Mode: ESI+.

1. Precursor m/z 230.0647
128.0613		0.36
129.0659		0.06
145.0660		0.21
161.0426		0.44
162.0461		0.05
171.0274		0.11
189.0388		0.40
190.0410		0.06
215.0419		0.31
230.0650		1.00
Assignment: Tentative composition C13H12NOS+. A better scan would help confirm this. Confidence 0.89. RT = 314 s.
Peak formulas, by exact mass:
- 230.0650 = C13H12NOS+ (precursor)
- 189.0388 = C11H9OS+ (C2H3N lost)
- 171.0274 = C11H7S+ (C2H5NO lost)
- 161.0426 = C10H9S+ (C3H3NO lost)
- 145.0660 = C10H9O+ (C3H3NS lost)

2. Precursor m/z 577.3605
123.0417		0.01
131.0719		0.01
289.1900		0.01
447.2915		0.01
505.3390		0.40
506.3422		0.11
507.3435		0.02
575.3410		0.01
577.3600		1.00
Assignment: C27H54NaO11+; most likely C27H54O11 as [M+Na]+. No structure assigned. This ion alone may not settle the call. Confidence 0.72. RT = 322 s

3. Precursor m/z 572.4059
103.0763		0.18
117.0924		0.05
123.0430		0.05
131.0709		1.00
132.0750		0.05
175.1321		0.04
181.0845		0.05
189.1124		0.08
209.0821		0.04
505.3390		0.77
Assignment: C27H58NO11+; most likely C27H54O11 as [M+NH4]+. No structure assigned. A better scan would help confirm this. Confidence 0.74. RT = 323 s.
Peak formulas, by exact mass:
- 505.3390 = C26H49O9+ (CH9NO2 lost)
- 189.1124 = C9H17O4+
- 181.0845 = C10H13O3+
- 175.1321 = C9H19O3+
- 131.0709 = C6H11O3+
- 123.0430 = C7H7O2+
- 117.0924 = C6H13O2+
- 103.0763 = C5H11O2+
Possible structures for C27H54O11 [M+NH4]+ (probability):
- CC(O)COC(C)COC(C)COC(C)COC(C)COC(C)COC(C)COC(C)COC(C)C(=O)O (in silico): 0.15
- CC(O)COC(C)COC(C)COC(C)C(=O)OC(C)COC(C)COC(C)COC(C)COC(C)CO: 0.05
- CC(O)COC(C)COC(C)COC(C)COC(C)COC(C)COC(C)COC(C)COCCC(=O)O: 0.03
- something else: 0.77

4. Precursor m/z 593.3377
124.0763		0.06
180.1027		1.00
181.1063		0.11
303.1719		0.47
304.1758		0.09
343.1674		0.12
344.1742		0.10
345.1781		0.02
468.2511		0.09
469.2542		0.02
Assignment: Tentatively Urobilinogen, CCC1=C(C)C(Cc2[nH]c(Cc3[nH]c(CC4NC(=O)C(C)=C4CC)c(C)c3CCC(=O)O)c(CCC(=O)O)c2C)NC1=O (C33H44N4O6, [M+H]+). A better scan would help confirm this. Confidence 0.61. RT = 324 s.
Peak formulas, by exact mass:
- 344.1742 = C22H22N3O+
- 180.1027 = C10H14NO2+
- 124.0763 = C7H10NO+
Possible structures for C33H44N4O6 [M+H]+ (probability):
- Urobilinogen, CCC1=C(C)C(Cc2[nH]c(Cc3[nH]c(CC4NC(=O)C(C)=C4CC)c(C)c3CCC(=O)O)c(CCC(=O)O)c2C)NC1=O: 0.61
- CCC1=C(C)C(Cc2[nH]c(Cc3[nH]c(CC4NC(=O)C(CC)=C4C)c(C)c3CCC(=O)O)c(CCC(=O)O)c2C)NC1=O: 0.05
- something else: 0.34

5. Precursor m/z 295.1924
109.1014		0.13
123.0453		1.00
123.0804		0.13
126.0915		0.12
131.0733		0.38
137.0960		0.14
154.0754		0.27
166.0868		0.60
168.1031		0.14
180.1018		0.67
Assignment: Tentative composition C17H27O4+. A better scan would help confirm this. Much of the strong signal is not assigned to this ion. RT = 326 s

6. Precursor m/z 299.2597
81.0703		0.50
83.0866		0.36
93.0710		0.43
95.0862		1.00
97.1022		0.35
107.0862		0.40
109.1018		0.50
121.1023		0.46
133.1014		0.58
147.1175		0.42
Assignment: Tentatively the lipid FA 16:1;O ethyl ester (C18H34O3, [M+H]+). Confidence 0.56. RT = 331 s.
Peak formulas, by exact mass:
- 147.1175 = C11H15+
- 133.1014 = C10H13+
- 121.1023 = C9H13+
- 109.1018 = C8H13+
- 107.0862 = C8H11+
- 97.1022 = C7H13+
- 95.0862 = C7H11+
- 93.0710 = C7H9+
- 83.0866 = C6H11+
- 81.0703 = C6H9+

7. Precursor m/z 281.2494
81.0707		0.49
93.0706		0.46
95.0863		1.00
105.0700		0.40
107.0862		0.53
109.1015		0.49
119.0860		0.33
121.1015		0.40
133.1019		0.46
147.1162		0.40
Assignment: Tentatively the lipid FA 18:1;O (C18H34O3, [M+H-H2O]+). Confidence 0.56. RT = 332 s.
Peak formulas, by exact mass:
- 147.1162 = C11H15+
- 133.1019 = C10H13+
- 121.1015 = C9H13+
- 119.0860 = C9H11+
- 109.1015 = C8H13+
- 107.0862 = C8H11+
- 105.0700 = C8H9+
- 95.0863 = C7H11+
- 93.0706 = C7H9+
- 81.0707 = C6H9+

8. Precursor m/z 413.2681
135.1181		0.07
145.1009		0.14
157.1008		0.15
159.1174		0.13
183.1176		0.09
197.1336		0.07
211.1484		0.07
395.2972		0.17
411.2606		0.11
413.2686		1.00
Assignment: Tentative composition C24H38NaO4+. A better scan would help confirm this. Confidence 0.76. RT = 336 s.
Peak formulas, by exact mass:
- 413.2686 = C24H38NaO4+ (precursor)
- 197.1336 = C15H17+
- 183.1176 = C14H15+
- 159.1174 = C12H15+
- 145.1009 = C11H13+
- 135.1181 = C10H15+
Possible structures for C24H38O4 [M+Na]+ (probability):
- Apocholic acid, CC(CCC(=O)O)C1CCC2=C3CCC4CC(O)CCC4(C)C3CC(O)C21C: 0.09
- 3beta,6beta-Dihydroxychol-4-en-24-oic Acid, CC(CCC(=O)O)C1CCC2C3CC(O)C4=CC(O)CCC4(C)C3CCC12C: 0.04
- something else: 0.87

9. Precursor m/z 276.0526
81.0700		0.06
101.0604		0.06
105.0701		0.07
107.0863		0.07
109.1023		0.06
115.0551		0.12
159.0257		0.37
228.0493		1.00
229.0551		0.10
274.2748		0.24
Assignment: Tentative composition C14H14NOS2+. Confidence 0.72. RT = 336 s.
Peak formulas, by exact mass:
- 228.0493 = C13H10NOS+ (CH4S lost)
- 159.0257 = C10H7S+
- 115.0551 = C9H7+
- 107.0863 = C8H11+
- 105.0701 = C8H9+
- 81.0700 = C6H9+

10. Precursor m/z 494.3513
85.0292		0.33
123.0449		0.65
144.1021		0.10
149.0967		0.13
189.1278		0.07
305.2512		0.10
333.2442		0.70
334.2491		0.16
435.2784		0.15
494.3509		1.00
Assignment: Tentative composition C28H48NO6+. A better scan would help confirm this. Confidence 0.64. RT = 337 s.
Peak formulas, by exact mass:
- 494.3509 = C28H48NO6+ (precursor)
- 435.2784 = C25H39O6+ (C3H9N lost)
- 333.2442 = C21H33O3+
- 305.2512 = C20H33O2+
- 189.1278 = C13H17O+
- 149.0967 = C10H13O+
- 144.1021 = C7H14NO2+
- 123.0449 = C7H7O2+
- 85.0292 = C4H5O2+

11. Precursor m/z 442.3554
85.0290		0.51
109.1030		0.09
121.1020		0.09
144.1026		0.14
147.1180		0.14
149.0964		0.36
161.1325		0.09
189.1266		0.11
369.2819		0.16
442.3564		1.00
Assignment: Tentatively the lipid CAR 18:1;O (C25H47NO5, [M+H]+). Confidence 0.53. RT = 338 s.
Peak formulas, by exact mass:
- 442.3564 = C25H48NO5+ (precursor)
- 189.1266 = C13H17O+
- 161.1325 = C12H17+
- 149.0964 = C10H13O+
- 147.1180 = C11H15+
- 144.1026 = C7H14NO2+
- 121.1020 = C9H13+
- 109.1030 = C8H13+
- 85.0290 = C4H5O2+

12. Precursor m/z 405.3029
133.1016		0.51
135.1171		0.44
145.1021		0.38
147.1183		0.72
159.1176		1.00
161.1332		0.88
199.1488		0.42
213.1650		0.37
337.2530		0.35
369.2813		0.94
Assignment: [M+H]+ of C25H40O4; probably COC(=O)CCC(C)C1CCC2C3CC(=O)C4CC(O)CCC4(C)C3CCC12C or a near isomer. Confidence 0.84. RT = 339 s.
Peak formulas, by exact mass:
- 369.2813 = C25H37O2+ (2 H2O lost)
- 337.2530 = C24H33O+ (CH8O3 lost)
- 213.1650 = C16H21+
- 199.1488 = C15H19+
- 161.1332 = C12H17+
- 159.1176 = C12H15+
- 147.1183 = C11H15+
- 145.1021 = C11H13+
- 135.1171 = C10H15+
- 133.1016 = C10H13+
Possible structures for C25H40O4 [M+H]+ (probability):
- COC(=O)CCC(C)C1CCC2C3C(=O)CC4CC(O)CCC4(C)C3CCC12C: 0.24
- COC(=O)CCC(C)C1CCC2C3CC(=O)C4CC(O)CCC4(C)C3CCC12C: 0.08
- something else: 0.68

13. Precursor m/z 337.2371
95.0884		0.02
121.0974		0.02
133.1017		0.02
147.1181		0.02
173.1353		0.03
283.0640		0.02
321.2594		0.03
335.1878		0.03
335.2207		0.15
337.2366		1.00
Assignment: Tentative composition C20H33O4+. RT = 340 s

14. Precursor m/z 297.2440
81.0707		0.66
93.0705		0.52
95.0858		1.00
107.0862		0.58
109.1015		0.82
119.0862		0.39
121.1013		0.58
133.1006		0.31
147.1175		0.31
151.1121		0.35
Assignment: Tentatively the lipid FA 18:2;O (C18H32O3, [M+H]+). Confidence 0.55. RT = 341 s.
Peak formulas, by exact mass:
- 151.1121 = C10H15O+
- 147.1175 = C11H15+
- 133.1006 = C10H13+
- 121.1013 = C9H13+
- 119.0862 = C9H11+
- 109.1015 = C8H13+
- 107.0862 = C8H11+
- 95.0858 = C7H11+
- 93.0705 = C7H9+
- 81.0707 = C6H9+

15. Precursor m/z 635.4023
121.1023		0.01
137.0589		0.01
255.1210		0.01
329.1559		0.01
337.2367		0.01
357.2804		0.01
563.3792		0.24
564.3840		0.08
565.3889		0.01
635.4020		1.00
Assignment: C30H60NaO12+; most likely C30H60O12 as [M+Na]+. No structure assigned. This ion alone may not settle the call. Confidence 0.71. RT = 342 s

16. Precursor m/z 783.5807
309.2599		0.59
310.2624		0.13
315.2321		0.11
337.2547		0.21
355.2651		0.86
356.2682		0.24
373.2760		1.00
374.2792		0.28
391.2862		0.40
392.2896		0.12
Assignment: Tentative composition C48H79O8+. This spectrum alone may not be enough to confirm it. Confidence 0.52. RT = 346 s.
Peak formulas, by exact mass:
- 391.2862 = C24H39O4+
- 373.2760 = C24H37O3+
- 355.2651 = C24H35O2+
- 337.2547 = C24H33O+
- 315.2321 = C21H31O2+
- 309.2599 = C23H33+
Possible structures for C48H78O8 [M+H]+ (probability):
- CC(CCC(=O)O)C1CCC2C3C(O)CC4CC(OC(=O)CCC(C)C5CCC6C7C(O)CC8CC(O)CCC8(C)C7CC(O)C56C)CCC4(C)C3CCC12C: 0.17
- CC(CCC(=O)OC1CCC2(C)C(C1)CC(O)C1C2CC(O)C2(C)C(C(C)CCC(=O)O)CCC12)C1CCC2C3CCC4CC(O)CCC4(C)C3CC(O)C12C: 0.04
- CC(CCC(=O)OC1CCC2(C)C(C1)CC(O)C1C2CC(O)C2(C)C(C(C)CCC(=O)O)CCC12)C1CCC2C3C(O)CC4CC(O)CCC4(C)C3CCC12C: 0.03
- something else: 0.76

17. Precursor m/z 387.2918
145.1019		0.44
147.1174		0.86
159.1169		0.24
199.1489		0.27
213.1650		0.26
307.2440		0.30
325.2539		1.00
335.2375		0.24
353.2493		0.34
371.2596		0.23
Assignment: Tentative composition C25H39O3+. Class: Steroids and steroid derivatives. Confidence 0.69. RT = 349 s.
Peak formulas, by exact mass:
- 371.2596 = C24H35O3+ (CH4 lost)
- 353.2493 = C24H33O2+ (CH6O lost)
- 335.2375 = C24H31O+ (CH8O2 lost)
- 325.2539 = C23H33O+ (C2H6O2 lost)
- 307.2440 = C23H31+ (C2H8O3 lost)
- 213.1650 = C16H21+
- 199.1489 = C15H19+
- 159.1169 = C12H15+
- 147.1174 = C11H15+
- 145.1019 = C11H13+

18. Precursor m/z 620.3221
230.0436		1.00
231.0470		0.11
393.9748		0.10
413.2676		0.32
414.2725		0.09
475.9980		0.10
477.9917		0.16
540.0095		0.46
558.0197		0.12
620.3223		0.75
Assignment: Tentative composition C34H47NNaO8+. This ion alone may not settle the call. Confidence 0.64. RT = 355 s

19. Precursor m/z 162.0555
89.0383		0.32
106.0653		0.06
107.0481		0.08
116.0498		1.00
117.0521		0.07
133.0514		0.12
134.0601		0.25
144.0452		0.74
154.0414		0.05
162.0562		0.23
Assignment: C9H8NO2+; most likely C9H7NO2 as [M+H]+. No structure assigned. A better scan would help confirm this. Confidence 0.81. RT = 355 s.
Peak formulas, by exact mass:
- 162.0562 = C9H8NO2+ (precursor)
- 144.0452 = C9H6NO+ (H2O lost)
- 134.0601 = C8H8NO+ (CO lost)
- 116.0498 = C8H6N+ (CH2O2 lost)
- 107.0481 = C7H7O+ (C2HNO lost)
- 106.0653 = C7H8N+ (C2O2 lost)
- 89.0383 = C7H5+ (C2H3NO2 lost)
Possible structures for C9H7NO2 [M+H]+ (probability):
- 2,8-Quinolinediol, O=c1ccc2cccc(O)c2[nH]1: 0.11
- quinoline-2,6-diol, Oc1ccc2nc(O)ccc2c1: 0.04
- Quinoline-4,8-diol, Oc1ccnc2c(O)cccc12: 0.03
- something else: 0.82

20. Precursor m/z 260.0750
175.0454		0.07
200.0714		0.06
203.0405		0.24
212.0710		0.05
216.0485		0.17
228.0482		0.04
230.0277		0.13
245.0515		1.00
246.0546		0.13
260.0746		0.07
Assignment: C14H14NO2S+; most likely C14H13NO2S as [M+H]+. No structure assigned. Confidence 0.88. RT = 356 s.
Peak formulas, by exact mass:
- 260.0746 = C14H14NO2S+ (precursor)
- 230.0277 = C12H8NO2S+ (C2H6 lost)
- 228.0482 = C13H10NOS+ (CH4O lost)
- 216.0485 = C12H10NOS+ (C2H4O lost)
- 212.0710 = C13H10NO2+ (CH4S lost)
- 200.0714 = C12H10NO2+ (C2H4S lost)

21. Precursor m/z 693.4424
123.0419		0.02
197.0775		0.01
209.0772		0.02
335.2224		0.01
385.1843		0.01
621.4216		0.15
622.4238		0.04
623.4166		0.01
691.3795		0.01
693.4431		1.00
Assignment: Tentative composition C33H66NaO13+. This ion alone may not settle the call. Confidence 0.74. RT = 360 s.
Peak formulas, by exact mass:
- 693.4431 = C33H66NaO13+ (precursor)
- 197.0775 = C8H14NaO4+
- 123.0419 = C5H8NaO2+

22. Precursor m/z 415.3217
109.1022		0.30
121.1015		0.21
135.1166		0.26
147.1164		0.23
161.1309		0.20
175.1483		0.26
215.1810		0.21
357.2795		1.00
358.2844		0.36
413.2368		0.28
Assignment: Tentatively CC(CCC(=O)OCCCO)C1CCC2C3CCC4CC(O)CCC4(C)C3CC(O)C12C or a related isomer (C27H46O5, [M+H-2H2O]+). Confidence 0.61. RT = 362 s.
Peak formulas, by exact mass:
- 357.2795 = C24H37O2+ (C3H6O lost)
- 215.1810 = C16H23+
- 175.1483 = C13H19+
- 161.1309 = C12H17+
- 147.1164 = C11H15+
- 135.1166 = C10H15+
- 121.1015 = C9H13+
- 109.1022 = C8H13+
Possible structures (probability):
- CC(CCC(=O)OCCCO)C1CCC2C3CCC4CC(O)CCC4(C)C3CC(O)C12C as [M+H-2H2O]+: 0.23
- CC(CCC(=O)OCCCO)C1CCC2C3C(O)CC4CC(O)CCC4(C)C3CCC12C as [M+H-2H2O]+: 0.14
- C=CCOC(=O)CCC(C)C1CCC2C3CCC4CC(O)CCC4(C)C3CC(O)C12C as [M+H-H2O]+: 0.07
- COCCOC(=O)CCC(C)C1CCC2C3CCC4CC(O)CCC4(C)C3CC(O)C12C as [M+H-2H2O]+: 0.03
- something else: 0.53

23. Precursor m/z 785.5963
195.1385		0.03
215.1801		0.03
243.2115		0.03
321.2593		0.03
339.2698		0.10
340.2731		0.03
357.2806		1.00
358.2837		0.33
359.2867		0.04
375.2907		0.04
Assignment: Tentative composition C48H81O8+. A better scan would help confirm this. Confidence 0.73. RT = 363 s.
Peak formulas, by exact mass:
- 375.2907 = C24H39O3+
- 357.2806 = C24H37O2+
- 339.2698 = C24H35O+
Possible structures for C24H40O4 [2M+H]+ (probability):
- Hyodeoxycholic acid, CC(CCC(=O)O)C1CCC2C3CC(O)C4CC(O)CCC4(C)C3CCC12C: 0.27
- ChenoDeoxyCholic acid, CC(CCC(=O)O)C1CCC2C3C(O)CC4CC(O)CCC4(C)C3CCC12C: 0.08
- something else: 0.65

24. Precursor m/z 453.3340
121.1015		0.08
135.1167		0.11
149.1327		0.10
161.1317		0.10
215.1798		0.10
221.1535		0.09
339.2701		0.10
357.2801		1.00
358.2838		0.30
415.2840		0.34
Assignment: Tentative composition C30H45O3+. A better scan would help confirm this. Confidence 0.64. RT = 365 s.
Peak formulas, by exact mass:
- 357.2801 = C24H37O2+ (C6H8O lost)
- 339.2701 = C24H35O+
- 221.1535 = C14H21O2+
- 215.1798 = C16H23+
- 161.1317 = C12H17+
- 149.1327 = C11H17+
- 135.1167 = C10H15+
- 121.1015 = C9H13+

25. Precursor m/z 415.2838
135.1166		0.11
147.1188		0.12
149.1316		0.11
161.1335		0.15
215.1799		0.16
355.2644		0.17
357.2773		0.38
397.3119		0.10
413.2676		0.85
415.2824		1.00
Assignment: The ion is C24H40NaO4+. Confidence 1.00. RT = 366 s.
Peak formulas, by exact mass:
- 415.2824 = C24H40NaO4+ (precursor)
- 161.1335 = C12H17+
- 147.1188 = C11H15+
- 135.1166 = C10H15+

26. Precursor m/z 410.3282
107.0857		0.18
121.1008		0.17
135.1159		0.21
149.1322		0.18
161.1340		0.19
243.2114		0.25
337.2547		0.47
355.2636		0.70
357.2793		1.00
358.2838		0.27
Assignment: [M+NH4]+ of C24H40O4; probably Deoxycholic acid, CC(CCC(=O)O)C1CCC2C3CCC4CC(O)CCC4(C)C3CC(O)C12C or a near isomer. Confidence 0.89. RT = 366 s.
Peak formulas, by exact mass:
- 357.2793 = C24H37O2+ (2 H2O + NH3 lost)
- 161.1340 = C12H17+
- 149.1322 = C11H17+
- 135.1159 = C10H15+
- 121.1008 = C9H13+
- 107.0857 = C8H11+
Possible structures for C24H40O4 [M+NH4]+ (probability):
- Deoxycholic acid, CC(CCC(=O)O)C1CCC2C3CCC4CC(O)CCC4(C)C3CC(O)C12C: 0.45
- CC1CCC2(C)C(C1)CC(O)C1C3CCC(C(C)CCC(=O)O)C3C(O)CC12: 0.08
- CC(CCC(=O)O)C1CCC2C1C(C)CC1C2C(O)CC2CC(O)CCC21C: 0.08
- Isodeoxycholic acid, CC(CCC(=O)O)C1CCC2C3C(O)CC4CCCCC4(C)C3CC(O)C12C: 0.07
- CC(CCC(=O)O)C1CCC2C3CCC4CC(O)CCC4(C)C3C(O)CC12C: 0.05
- something else: 0.27

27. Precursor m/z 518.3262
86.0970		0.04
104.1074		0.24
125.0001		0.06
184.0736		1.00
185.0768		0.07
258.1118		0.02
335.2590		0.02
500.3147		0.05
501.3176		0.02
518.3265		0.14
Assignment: C26H49NO7P+; most likely C26H48NO7P as [M+H]+. No structure assigned. Class: Glycerophospholipids. Confidence 0.89. RT = 367 s.
Peak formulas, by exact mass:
- 518.3265 = C26H49NO7P+ (precursor)
- 500.3147 = C26H47NO6P+ (H2O lost)
- 184.0736 = C5H15NO4P+
- 125.0001 = C2H6O4P+
- 104.1074 = C5H14NO+
- 86.0970 = C5H12N+

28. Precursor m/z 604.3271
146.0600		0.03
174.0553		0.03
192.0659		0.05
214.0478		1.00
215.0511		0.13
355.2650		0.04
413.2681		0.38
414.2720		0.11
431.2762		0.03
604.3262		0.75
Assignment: Tentative composition C34H47NNaO7+. Confidence 0.64. RT = 373 s.
Peak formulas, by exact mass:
- 604.3262 = C34H47NNaO7+ (precursor)
- 192.0659 = C10H10NO3+
Possible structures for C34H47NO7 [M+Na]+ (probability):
- CC(CCC(=O)O)C1CCC2C3C(O)CC4CC(OC(=O)CC5C(=O)Nc6ccccc65)CCC4(C)C3CC(O)C12C (in silico): 0.23
- something else: 0.77

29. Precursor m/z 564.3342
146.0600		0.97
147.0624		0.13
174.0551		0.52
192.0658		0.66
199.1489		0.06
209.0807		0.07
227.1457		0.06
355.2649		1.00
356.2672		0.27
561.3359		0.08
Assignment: C34H46NO6+; most likely C34H45NO6 as [M+H]+. No structure assigned. A better scan would help confirm this. Confidence 0.78. RT = 373 s.
Peak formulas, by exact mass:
- 355.2649 = C24H35O2+
- 227.1457 = C16H19O+
- 209.0807 = C11H13O4+
- 199.1489 = C15H19+
- 192.0658 = C10H10NO3+
- 174.0551 = C10H8NO2+
- 146.0600 = C9H8NO+
Possible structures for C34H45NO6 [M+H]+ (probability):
- CC(CCC(=O)O)C1CCC2C3C(=O)CC4CC(OC(=O)CC5C(=O)Nc6ccccc65)CCC4(C)C3CCC12C (in silico): 0.13
- something else: 0.87

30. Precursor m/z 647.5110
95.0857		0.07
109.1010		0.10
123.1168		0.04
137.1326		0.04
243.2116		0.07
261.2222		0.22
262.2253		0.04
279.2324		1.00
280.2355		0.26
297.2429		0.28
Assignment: Tentative composition C36H71O9+. Confidence 0.57. RT = 374 s.
Peak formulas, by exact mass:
- 297.2429 = C18H33O3+
- 279.2324 = C18H31O2+
- 261.2222 = C18H29O+
- 243.2116 = C18H27+
- 137.1326 = C10H17+
- 109.1010 = C8H13+
- 95.0857 = C7H11+

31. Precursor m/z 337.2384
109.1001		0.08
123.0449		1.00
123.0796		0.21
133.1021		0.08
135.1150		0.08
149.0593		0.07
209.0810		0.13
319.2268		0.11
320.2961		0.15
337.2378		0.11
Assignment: Tentative composition C20H33O4+. Confidence 0.84. RT = 377 s.
Peak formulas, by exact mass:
- 337.2378 = C20H33O4+ (precursor)
- 319.2268 = C20H31O3+ (H2O lost)
- 209.0810 = C11H13O4+
- 149.0593 = C9H9O2+
- 133.1021 = C10H13+
- 123.0796 = C8H11O+
- 123.0449 = C7H7O2+
- 109.1001 = C8H13+

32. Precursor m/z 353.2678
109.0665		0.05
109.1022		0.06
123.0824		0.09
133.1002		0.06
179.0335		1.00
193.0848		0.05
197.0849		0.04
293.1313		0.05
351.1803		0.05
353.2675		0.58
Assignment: Tentative composition C21H37O4+. A better scan would help confirm this. RT = 379 s

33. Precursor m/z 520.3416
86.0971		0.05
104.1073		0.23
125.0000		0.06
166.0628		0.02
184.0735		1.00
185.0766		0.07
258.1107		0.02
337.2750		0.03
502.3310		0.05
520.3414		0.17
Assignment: C26H51NO7P+; most likely C26H50NO7P as [M+H]+. No structure assigned. Confidence 0.98. RT = 383 s.
Peak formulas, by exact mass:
- 520.3414 = C26H51NO7P+ (precursor)
- 502.3310 = C26H49NO6P+ (H2O lost)
- 184.0735 = C5H15NO4P+
- 125.0000 = C2H6O4P+
- 104.1073 = C5H14NO+
- 86.0971 = C5H12N+

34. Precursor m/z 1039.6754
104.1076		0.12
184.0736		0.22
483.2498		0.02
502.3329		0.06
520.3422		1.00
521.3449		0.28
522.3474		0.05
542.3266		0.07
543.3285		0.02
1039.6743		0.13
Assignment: Tentative composition C52H101N2O14P2+. A better scan would help confirm this. Much of the strong signal is not assigned to this ion. RT = 386 s

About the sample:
Sample origin: Mus musculus
Instrument: maXis
Preparation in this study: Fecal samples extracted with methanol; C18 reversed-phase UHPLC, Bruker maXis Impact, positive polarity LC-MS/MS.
Extract: methanol
Method: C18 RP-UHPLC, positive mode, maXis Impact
Material: feces
Study: SEED Mouse Fecal
